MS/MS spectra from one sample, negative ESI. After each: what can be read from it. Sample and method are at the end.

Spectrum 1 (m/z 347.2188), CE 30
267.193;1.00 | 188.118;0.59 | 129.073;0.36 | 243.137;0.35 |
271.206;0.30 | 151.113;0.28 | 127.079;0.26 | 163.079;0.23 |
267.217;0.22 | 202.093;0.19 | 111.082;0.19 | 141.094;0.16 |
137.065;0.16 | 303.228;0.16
No annotation. The spectrum may be mixed. Observed at 73 s.

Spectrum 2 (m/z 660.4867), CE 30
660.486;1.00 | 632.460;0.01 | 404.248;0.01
Tentative composition C39H66NO7-. This ion alone may not settle the call. Observed at 30 s.

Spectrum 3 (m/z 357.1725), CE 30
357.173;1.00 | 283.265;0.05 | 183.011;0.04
Tentative composition C18H29O5S-. This ion alone may not settle the call. Observed at 36 s.

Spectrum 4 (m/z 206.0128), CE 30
80.966;1.00 [HO3S-]
Likely formula C6H9NO5S ([M-H]-, ion C6H8NO5S-). Estimated probability 0.98. Observed at 30 s.
Possible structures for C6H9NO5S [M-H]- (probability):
  1-ethyl-2,5-dioxopyrrolidine-3-sulfonic acid, CCN1C(=O)CC(S(=O)(=O)O)C1=O (0.15)
  not listed (0.85)

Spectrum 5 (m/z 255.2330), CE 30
255.232;1.00 [C16H31O2- (precursor)] | 237.221;0.02 [C16H29O- (loss of H2O)] | 253.219;0.01
Tentative composition C16H31O2-. This scan alone may not settle the call. Estimated probability 0.83. Observed at 37 s.

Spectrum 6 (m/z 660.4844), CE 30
660.485;1.00 [C39H66NO7- (precursor)] | 255.234;0.03 [C16H31O2-] | 632.453;0.02 [C37H62NO7- (loss of C2H4)] | 256.234;0.02
Tentative composition C39H66NO7-. This ion alone may not settle the call. Estimated probability 0.60. Observed at 36 s.

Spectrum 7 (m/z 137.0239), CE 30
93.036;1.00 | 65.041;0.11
The ion is C7H5O3-. This scan alone may not settle the call. Observed at 35 s.

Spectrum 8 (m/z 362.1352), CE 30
126.057;1.00 [C6H8NO2-]
Tentative composition C17H20N3O6-. This ion alone may not settle the call. Estimated probability 0.72. Observed at 34 s.

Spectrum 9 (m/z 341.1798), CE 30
341.180;1.00 [C18H29O4S- (precursor)] | 183.012;0.04 [C8H7O3S-] | 184.020;0.01 [C8H8O3S-•]
Likely formula C18H30O4S ([M-H]-, ion C18H29O4S-). Estimated probability 0.97. Observed at 31 s.

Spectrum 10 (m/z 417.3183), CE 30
59.014;1.00 [C2H3O2-]
Tentative composition C23H45O6-. Estimated probability 0.90. Observed at 40 s.

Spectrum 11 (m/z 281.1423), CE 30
281.143;1.00 [C12H25O5S- (precursor)] | 96.960;0.81 [HO4S-]
Tentative composition C12H25O5S-. Estimated probability 0.52. Observed at 32 s.
Possible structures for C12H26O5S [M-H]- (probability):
  10-hydroxydodecyl hydrogen sulfate, CCC(O)CCCCCCCCCOS(=O)(=O)O (0.16)
  2-hydroxydodecyl hydrogen sulfate, CCCCCCCCCCC(O)COS(=O)(=O)O (0.04)
  6-hydroxydodecyl hydrogen sulfate, CCCCCCC(O)CCCCCOS(=O)(=O)O (0.04)
  12-hydroxydodecyl hydrogen sulfate, O=S(=O)(O)OCCCCCCCCCCCCO (0.03)
  not listed (0.73)

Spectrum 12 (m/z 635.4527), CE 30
635.454;1.00 [C37H63O8- (precursor)] | 379.214;0.01 [C21H31O6-] | 351.182;0.01 [C19H27O6-]
Tentative composition C37H63O8-. This scan alone may not settle the call. Estimated probability 0.82. Observed at 24 s.
Possible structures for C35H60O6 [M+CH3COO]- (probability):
  Daucosterol, CCC(CCC(C)C1CCC2C3CC=C4CC(OC5OC(CO)C(O)C(O)C5O)CCC4(C)C3CCC12C)C(C)C (0.25)
  not listed (0.75)

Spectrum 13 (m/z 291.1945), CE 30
129.056;1.00 [C6H9O3-] | 161.138;0.32 | 61.988;0.27 | 111.045;0.21 [C6H7O2-] |
83.050;0.19 [C5H7O-] | 125.036;0.17 | 232.046;0.15 | 143.071;0.08 [C7H11O3-] |
59.015;0.08 | 129.019;0.08 | 79.955;0.06
Tentative composition C18H27O3-. Estimated probability 0.58. Observed at 75 s.

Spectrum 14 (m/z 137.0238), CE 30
93.035;1.00 [C6H5O- (loss of CO2)] | 65.040;0.10 [C5H5- (loss of C2O3)]
The ion is C7H5O3-. Estimated probability 0.99. Observed at 43 s.

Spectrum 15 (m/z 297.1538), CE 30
297.153;1.00 [C16H25O3S- (precursor)] | 183.012;0.16 [C8H7O3S-] | 184.019;0.07 [C8H8O3S-•]
Tentatively 4-decan-3-ylbenzenesulfonic acid, CCCCCCCC(CC)c1ccc(S(=O)(=O)O)cc1 or a related isomer (C16H26O3S, [M-H]-). Estimated probability 0.51. Observed at 28 s.
Possible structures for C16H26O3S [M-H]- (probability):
  4-decan-2-ylbenzenesulfonic acid, CCCCCCCCC(C)c1ccc(S(=O)(=O)O)cc1 (0.18)
  4-decan-3-ylbenzenesulfonic acid, CCCCCCCC(CC)c1ccc(S(=O)(=O)O)cc1 (0.07)
  C10-LAS, CCCCCCC(CCC)c1ccc(S(=O)(=O)O)cc1 (0.05)
  4-decan-5-ylbenzenesulfonic acid, CCCCCC(CCCC)c1ccc(S(=O)(=O)O)cc1 (0.03)
  not listed (0.67)

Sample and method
Source given for the study: Galaxea fascicularis, Clavularia inflata
Mass spectrometer: ABI Sciex 6600 TripleTOF
Material: whole coral holobiont
Time: 72 h
Method: HILIC, negative mode
Treatment: control (27 °C)
This injection: chromatography: HILIC; ACQUITY UPLC BEH Amide (100 x 2.1mm,1.7um)
Data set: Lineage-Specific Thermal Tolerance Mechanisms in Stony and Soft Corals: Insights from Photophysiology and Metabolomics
